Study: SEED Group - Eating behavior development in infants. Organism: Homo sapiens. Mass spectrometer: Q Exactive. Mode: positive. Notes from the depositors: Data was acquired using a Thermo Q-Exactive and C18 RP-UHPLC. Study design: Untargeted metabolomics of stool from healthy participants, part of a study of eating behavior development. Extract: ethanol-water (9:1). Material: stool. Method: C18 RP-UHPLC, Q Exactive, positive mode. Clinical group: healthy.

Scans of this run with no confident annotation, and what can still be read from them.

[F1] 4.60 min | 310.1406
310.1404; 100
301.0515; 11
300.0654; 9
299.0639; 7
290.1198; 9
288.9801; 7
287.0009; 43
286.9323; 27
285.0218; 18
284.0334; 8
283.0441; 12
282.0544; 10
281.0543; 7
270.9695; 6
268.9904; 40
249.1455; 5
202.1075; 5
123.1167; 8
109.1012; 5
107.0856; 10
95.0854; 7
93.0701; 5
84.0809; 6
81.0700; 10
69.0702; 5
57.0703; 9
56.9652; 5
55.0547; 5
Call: Fragments with one fitting formula: 123.1167 C9H15+, 109.1012 C8H13+, 107.0856 C8H11+, 95.0854 C7H11+, 93.0701 C7H9+, 84.0809 C5H10N+, 81.0700 C6H9+, 69.0702 C5H9+, 57.0703 C4H9+, 55.0547 C4H7+.

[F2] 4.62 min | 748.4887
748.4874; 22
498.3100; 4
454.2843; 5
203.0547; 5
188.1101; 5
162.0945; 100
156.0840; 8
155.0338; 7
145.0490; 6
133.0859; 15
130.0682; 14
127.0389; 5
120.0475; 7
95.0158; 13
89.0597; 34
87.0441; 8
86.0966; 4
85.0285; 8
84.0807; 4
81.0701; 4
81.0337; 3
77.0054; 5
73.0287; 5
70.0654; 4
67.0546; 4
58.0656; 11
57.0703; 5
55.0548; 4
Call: Fragments with one fitting formula: 89.0597 C4H9O2+, 87.0441 C4H7O2+, 85.0285 C4H5O2+, 73.0287 C3H5O2+, 58.0656 C3H8N+.

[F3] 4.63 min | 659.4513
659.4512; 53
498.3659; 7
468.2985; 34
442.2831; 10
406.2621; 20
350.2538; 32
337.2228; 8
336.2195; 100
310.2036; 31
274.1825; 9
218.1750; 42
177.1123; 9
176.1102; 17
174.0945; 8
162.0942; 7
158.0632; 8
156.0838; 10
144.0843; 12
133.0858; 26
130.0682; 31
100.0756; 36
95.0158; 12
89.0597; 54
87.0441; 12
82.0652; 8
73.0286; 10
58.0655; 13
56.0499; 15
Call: Fragments with one fitting formula: 89.0597 C4H9O2+, 87.0441 C4H7O2+, 82.0652 C5H8N+, 73.0286 C3H5O2+, 58.0655 C3H8N+, 56.0499 C3H6N+.

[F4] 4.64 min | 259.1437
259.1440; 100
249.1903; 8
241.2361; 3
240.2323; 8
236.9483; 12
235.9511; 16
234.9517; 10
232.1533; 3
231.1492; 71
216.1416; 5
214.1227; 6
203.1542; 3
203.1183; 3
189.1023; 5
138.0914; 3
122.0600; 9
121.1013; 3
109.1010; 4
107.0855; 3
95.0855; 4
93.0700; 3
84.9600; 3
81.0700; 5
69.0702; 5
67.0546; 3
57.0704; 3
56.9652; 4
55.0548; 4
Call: Ranked ion formulas (unconfirmed): C15H19N2O2+ (score 0.36, explains 59%). Precursor loses CO to 231.1492. Fragments with one fitting formula: 122.0600 C7H8NO+, 109.1010 C8H13+, 95.0855 C7H11+, 81.0700 C6H9+, 69.0702 C5H9+, 55.0548 C4H7+.

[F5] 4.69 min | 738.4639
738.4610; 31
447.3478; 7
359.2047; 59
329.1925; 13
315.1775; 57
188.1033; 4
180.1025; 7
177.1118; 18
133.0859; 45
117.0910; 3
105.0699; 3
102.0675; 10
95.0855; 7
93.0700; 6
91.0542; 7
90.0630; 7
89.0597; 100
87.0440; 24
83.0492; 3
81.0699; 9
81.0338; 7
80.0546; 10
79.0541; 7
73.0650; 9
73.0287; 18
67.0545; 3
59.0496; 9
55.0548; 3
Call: Fragments with one fitting formula: 95.0855 C7H11+, 93.0700 C7H9+, 91.0542 C7H7+, 89.0597 C4H9O2+, 87.0440 C4H7O2+, 81.0699 C6H9+, 81.0338 C5H5O+, 79.0541 C6H7+, 73.0650 C4H9O+, 73.0287 C3H5O2+, 59.0496 C3H7O+.

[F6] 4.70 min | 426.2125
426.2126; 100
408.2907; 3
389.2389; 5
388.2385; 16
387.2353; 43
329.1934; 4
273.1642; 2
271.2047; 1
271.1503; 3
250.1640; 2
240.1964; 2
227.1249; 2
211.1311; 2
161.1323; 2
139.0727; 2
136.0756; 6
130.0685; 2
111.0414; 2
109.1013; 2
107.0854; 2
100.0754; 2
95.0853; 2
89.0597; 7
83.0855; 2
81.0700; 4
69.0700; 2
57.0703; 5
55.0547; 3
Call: Fragments with one fitting formula: 89.0597 C4H9O2+, 81.0700 C6H9+, 57.0703 C4H9+, 55.0547 C4H7+.

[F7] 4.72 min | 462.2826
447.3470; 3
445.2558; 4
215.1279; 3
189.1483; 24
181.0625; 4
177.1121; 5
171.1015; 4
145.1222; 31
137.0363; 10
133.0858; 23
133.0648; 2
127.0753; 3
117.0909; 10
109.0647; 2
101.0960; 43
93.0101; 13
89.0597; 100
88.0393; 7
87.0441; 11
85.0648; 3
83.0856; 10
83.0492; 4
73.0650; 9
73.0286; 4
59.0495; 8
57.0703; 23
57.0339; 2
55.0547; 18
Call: Fragments with one fitting formula: 145.1222 C8H17O2+, 101.0960 C6H13O+, 89.0597 C4H9O2+, 88.0393 C3H6NO2+, 87.0441 C4H7O2+, 83.0856 C6H11+, 73.0650 C4H9O+, 59.0495 C3H7O+, 57.0703 C4H9+, 55.0547 C4H7+.

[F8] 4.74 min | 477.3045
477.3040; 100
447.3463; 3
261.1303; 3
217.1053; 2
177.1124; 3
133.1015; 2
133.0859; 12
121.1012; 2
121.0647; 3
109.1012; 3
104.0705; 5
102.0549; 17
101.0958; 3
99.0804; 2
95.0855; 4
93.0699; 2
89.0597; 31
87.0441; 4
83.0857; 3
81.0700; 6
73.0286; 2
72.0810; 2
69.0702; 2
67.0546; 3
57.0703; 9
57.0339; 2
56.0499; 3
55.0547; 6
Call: Fragments with one fitting formula: 121.1012 C9H13+, 121.0647 C8H9O+, 109.1012 C8H13+, 104.0705 C4H10NO2+, 102.0549 C4H8NO2+, 99.0804 C6H11O+, 95.0855 C7H11+, 93.0699 C7H9+, 89.0597 C4H9O2+, 87.0441 C4H7O2+, 83.0857 C6H11+, 81.0700 C6H9+, 73.0286 C3H5O2+, 72.0810 C4H10N+, 69.0702 C5H9+, 67.0546 C5H7+, 57.0703 C4H9+, 57.0339 C3H5O+, 56.0499 C3H6N+, 55.0547 C4H7+.
